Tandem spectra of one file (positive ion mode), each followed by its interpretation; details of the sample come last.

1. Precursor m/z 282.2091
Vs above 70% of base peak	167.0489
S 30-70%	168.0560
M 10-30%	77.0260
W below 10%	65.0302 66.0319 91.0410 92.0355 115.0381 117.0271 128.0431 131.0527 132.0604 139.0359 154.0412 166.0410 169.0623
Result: Likely siloxane background ion. Elutes at 1.9 min.

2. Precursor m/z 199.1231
Vs above 70% of base peak	53.0378 [C4H5+]
S 30-70%	51.0209 54.0331 [C3H4N+] 56.0528 66.0314 77.0387 [C6H5+] 80.0497 [C5H6N+] 89.0388 [C7H5+] 102.0459 116.0507 [C8H6N+ (loss of C5H9N)] 128.0623
M 10-30%	50.0142 65.0404 73.0076 78.0467 91.0525 [C7H7+] 92.0599 107.0566 115.0557 116.0602 120.0701 125.0348 127.0516 129.0676 139.0536 [C11H7+ (loss of C2H8N2)] 181.0716 183.0787
W below 10%	75.0210
Result: Best ion formula, uncertain: C13H15N2+. Elutes at 1.9 min.

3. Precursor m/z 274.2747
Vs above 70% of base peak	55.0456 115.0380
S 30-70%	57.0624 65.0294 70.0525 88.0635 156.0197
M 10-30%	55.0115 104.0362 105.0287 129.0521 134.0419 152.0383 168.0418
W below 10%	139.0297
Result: Best ion formula, uncertain: C16H36NO2+. This scan alone may not settle the call. Some main peaks are unassigned, so the spectrum may be mixed. Elutes at 1.9 min.

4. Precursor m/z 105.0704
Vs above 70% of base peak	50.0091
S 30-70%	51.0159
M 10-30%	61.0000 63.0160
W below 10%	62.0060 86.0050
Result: The ion is C8H9+. Some main peaks are unassigned, so the spectrum may be mixed. Elutes at 1.9 min.

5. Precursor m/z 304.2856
Vs above 70% of base peak	56.0491 [C3H6N+]
M 10-30%	54.0319 55.0374 55.0532 [C4H7+] 57.0683 [C4H9+] 65.0385 [C5H5+] 77.0382 [C6H5+] 88.0753 [C4H10NO+] 89.0809 127.0494
W below 10%	58.0662 [C3H8N+] 81.0558 104.0621 107.0495
Result: Best ion formula, uncertain: C17H38NO3+. This scan alone may not settle the call. Elutes at 2.1 min.

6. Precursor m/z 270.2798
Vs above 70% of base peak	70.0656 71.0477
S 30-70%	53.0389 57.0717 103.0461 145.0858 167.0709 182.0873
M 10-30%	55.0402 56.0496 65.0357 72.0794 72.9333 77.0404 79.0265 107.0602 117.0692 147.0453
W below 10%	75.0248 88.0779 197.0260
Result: The ion is C17H36NO+. This scan alone may not settle the call. Some main peaks are unassigned, so the spectrum may be mixed. Elutes at 2.1 min.

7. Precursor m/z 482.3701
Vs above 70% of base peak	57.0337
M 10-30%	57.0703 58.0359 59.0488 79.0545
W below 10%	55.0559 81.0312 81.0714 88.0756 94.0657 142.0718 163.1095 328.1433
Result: Fragments with one fitting formula: 94.0657 C6H8N+, 79.0545 C6H7+, 59.0488 C3H7O+, 57.0703 C4H9+, 57.0337 C3H5O+. No confident formula. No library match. Elutes at 2.2 min.

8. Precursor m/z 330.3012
Vs above 70% of base peak	87.0444 [C4H7O2+]
S 30-70%	57.0689 [C4H9+] 70.0629 77.0382 [C6H5+]
M 10-30%	55.0553 [C4H7+] 65.0135 65.0380 [C5H5+] 91.0532 [C7H7+] 115.0698 129.0662 136.0589 158.0940 177.0649 219.0861
W below 10%	53.0371 [C4H5+] 58.0650 [C3H8N+] 68.9954 [C3HO2+] 69.0536 74.0264 109.0298 119.0343 131.0705 144.0459 200.0513 230.0498 230.0814 274.1147 299.1532
Result: The ion is C19H40NO3+. This scan alone may not settle the call. Elutes at 2.2 min.

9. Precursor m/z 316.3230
Vs above 70% of base peak	57.0701 [C4H9+]
S 30-70%	70.0648 [C4H8N+] 77.0387
M 10-30%	56.0534 58.0352 91.0535 116.1059 [C6H14NO+] 135.0527
W below 10%	62.0590 [C2H8NO+] 68.0480 [C4H6N+] 88.0749 [C4H10NO+] 91.0368 104.0477 105.0450 114.0510 115.0534 120.0642 132.0818 133.0882 139.0521 146.0574 155.0641 215.0769 242.0769 274.1108
Result: Best ion formula, uncertain: C19H42NO2+. This scan alone may not settle the call. Elutes at 2.2 min.
Ranked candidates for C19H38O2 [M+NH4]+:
0.17 FA 19:0, CCCCCCCCCCCCCCCCCCC(=O)O
0.07 Isopropyl palmitate, CCCCCCCCCCCCCCCC(=O)OC(C)C
0.07 Methyl stearate, CCCCCCCCCCCCCCCCCC(=O)OC
0.69 none of these

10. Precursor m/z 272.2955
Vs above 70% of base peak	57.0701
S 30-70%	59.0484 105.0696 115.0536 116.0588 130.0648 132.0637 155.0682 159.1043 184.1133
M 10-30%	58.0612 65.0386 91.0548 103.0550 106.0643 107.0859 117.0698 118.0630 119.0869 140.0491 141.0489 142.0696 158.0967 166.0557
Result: Best ion formula, uncertain: C17H38NO+. This scan alone may not settle the call. Elutes at 2.3 min.

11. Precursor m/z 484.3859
Vs above 70% of base peak	57.0698 [C4H9+]
M 10-30%	55.0529 [C4H7+] 71.0849 [C5H11+] 91.0536 [C7H7+]
W below 10%	58.0729 59.0488 [C3H7O+] 84.0829 85.1000 [C6H13+] 87.0432 [C4H7O2+] 89.0583 [C4H9O2+] 97.1022 [C7H13+] 111.0466 117.0578 157.0607 158.1059 176.0787 183.1127 255.0965 295.1065
Result: Ion C24H54NO8+, likely [M+NH4]+ of C24H50O8; structure open. This scan alone may not settle the call. Elutes at 2.3 min.
Ranked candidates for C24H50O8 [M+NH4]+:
0.39 CCCCCCCCCCOCCOCCOCCOCCOCCOCCOCCO
0.61 none of these

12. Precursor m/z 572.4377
Vs above 70% of base peak	57.0696 [C4H9+]
S 30-70%	71.0850 [C5H11+] 89.0585 [C4H9O2+]
M 10-30%	85.1008 [C6H13+] 87.0449 [C4H7O2+] 120.0753 131.0644
W below 10%	55.0544 [C4H7+] 58.0722 70.9925 98.0564 98.1003 124.0776 129.9503 164.0196 [C4H6NO6+] 249.1364 264.0586 384.1062 510.0187
Result: Tentatively CCCCCCCCCCOCCOCCOCCOCCOCCOCCOCCOCCOCCO or a related isomer (C28H58O10, [M+NH4]+). Elutes at 2.3 min.
Ranked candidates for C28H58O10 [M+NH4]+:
0.55 CCCCCCCCCCOCCOCCOCCOCCOCCOCCOCCOCCOCCO
0.45 none of these

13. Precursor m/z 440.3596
Vs above 70% of base peak	57.0700 [C4H9+]
M 10-30%	71.0862 [C5H11+] 93.0703 [C7H9+]
W below 10%	55.0522 69.0673 73.0653 [C4H9O+] 84.0910 89.0601 [C4H9O2+] 91.0528 [C7H7+] 117.0562 150.0554 168.0676 224.0479
Result: Ion C22H50NO7+, likely [M+NH4]+ of C22H46O7; structure open. Elutes at 2.3 min.
Ranked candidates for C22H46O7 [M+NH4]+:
0.50 CCCCCCCCCCOCCOCCOCCOCCOCCOCCO
0.50 none of these

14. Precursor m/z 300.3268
Vs above 70% of base peak	57.0700 [C4H9+]
S 30-70%	55.0541 [C4H7+] 56.0494 [C3H6N+]
M 10-30%	58.0729 67.0534 [C5H7+] 118.1562 130.0682 160.0731 170.0968
W below 10%	65.0367 88.0202 114.0465
Result: Best ion formula, uncertain: C19H42NO+. This scan alone may not settle the call. Elutes at 2.3 min.

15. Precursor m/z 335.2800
Vs above 70% of base peak	57.0696 [C4H9+]
S 30-70%	58.0721
M 10-30%	55.0538 [C4H7+] 67.0538 [C5H7+] 127.0548 220.0897
W below 10%	89.0583 91.0500 115.0576 119.0347 [C4H7O4+] 207.0836 263.1032
Result: Ion C18H39O5+, likely [M+H]+ of C18H38O5; structure open. This scan alone may not settle the call. Elutes at 2.4 min.
Ranked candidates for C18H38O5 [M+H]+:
0.31 2-[2-[2-(2-decoxyethoxy)ethoxy]ethoxy]ethanol, CCCCCCCCCCOCCOCCOCCOCCO
0.03 2-[2-(2-dodecylperoxyethoxy)ethoxy]ethanol, CCCCCCCCCCCCOOCCOCCOCCO
0.66 none of these

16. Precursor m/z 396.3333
Vs above 70% of base peak	57.0702 [C4H9+]
S 30-70%	71.0851 [C5H11+]
M 10-30%	53.0391 [C4H5+] 55.0528 [C4H7+] 89.0581 [C4H9O2+] 104.9209 130.0608 170.0901 198.1288 270.1164 274.1326 323.1630
W below 10%	65.0385 [C5H5+] 118.0612 170.0585 183.0910 231.0977 246.0853 367.1737
Result: Ion C20H46NO6+, likely [M+NH4]+ of C20H42O6; structure open. This scan alone may not settle the call. Elutes at 2.4 min.
Ranked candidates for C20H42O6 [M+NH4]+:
0.27 2-[2-[2-[2-(2-decoxyethoxy)ethoxy]ethoxy]ethoxy]ethanol, CCCCCCCCCCOCCOCCOCCOCCOCCO
0.04 CCCCCCC(C)CCOCCOCCOCCOCCOCCO
0.69 none of these

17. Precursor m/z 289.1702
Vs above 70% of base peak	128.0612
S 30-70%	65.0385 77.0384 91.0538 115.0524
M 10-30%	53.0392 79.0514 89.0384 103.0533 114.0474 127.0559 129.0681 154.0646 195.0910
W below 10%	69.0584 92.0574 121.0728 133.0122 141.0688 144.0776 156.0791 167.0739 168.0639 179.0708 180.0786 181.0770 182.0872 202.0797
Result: Fragments with one fitting formula: 89.0384 C7H5+, 77.0384 C6H5+, 65.0385 C5H5+, 53.0392 C4H5+. Ranked ion formulas (unconfirmed): C20H21N2+ 0.44. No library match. Elutes at 2.4 min.

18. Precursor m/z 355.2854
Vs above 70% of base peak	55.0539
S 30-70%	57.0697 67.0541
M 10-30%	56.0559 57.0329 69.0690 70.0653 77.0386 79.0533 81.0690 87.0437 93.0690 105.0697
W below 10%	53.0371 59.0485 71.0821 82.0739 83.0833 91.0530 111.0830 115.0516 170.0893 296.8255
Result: Fragments with one fitting formula: 105.0697 C8H9+, 87.0437 C4H7O2+, 77.0386 C6H5+, 70.0653 C4H8N+, 69.0690 C5H9+, 67.0541 C5H7+, 59.0485 C3H7O+, 57.0697 C4H9+, 57.0329 C3H5O+, 55.0539 C4H7+. No confident formula. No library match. Elutes at 2.4 min.

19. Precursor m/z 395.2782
Vs above 70% of base peak	91.0536 [C7H7+]
S 30-70%	119.0865 [C9H11+]
M 10-30%	55.0179 [C3H3O+] 55.0528 [C4H7+] 57.0330 [C3H5O+] 65.0367 [C5H5+] 78.0455 83.0480 [C5H7O+] 92.0502 93.0702 [C7H9+] 95.0485 [C6H7O+] 103.0552 [C8H7+] 105.0673 107.0858 [C8H11+] 122.0911
W below 10%	81.0341 [C5H5O+] 108.0864 117.0692 [C9H9+] 128.0728 140.0526 225.1360 339.1377
Result: Best ion formula, uncertain: C23H39O5+. This scan alone may not settle the call. Elutes at 2.4 min.
Ranked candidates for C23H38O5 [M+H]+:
0.26 Gemeprost, CCCCC(C)(C)C(O)C=CC1C(O)CC(=O)C1CCCCC=CC(=O)OC
0.74 none of these

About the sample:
Organism: Antarctic bacteria
Acquired on: Agilent QTOF
Medium: YES
Project: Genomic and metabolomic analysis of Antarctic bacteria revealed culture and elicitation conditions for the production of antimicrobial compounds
Tags: Metabolome, Antarctic, Bacteria
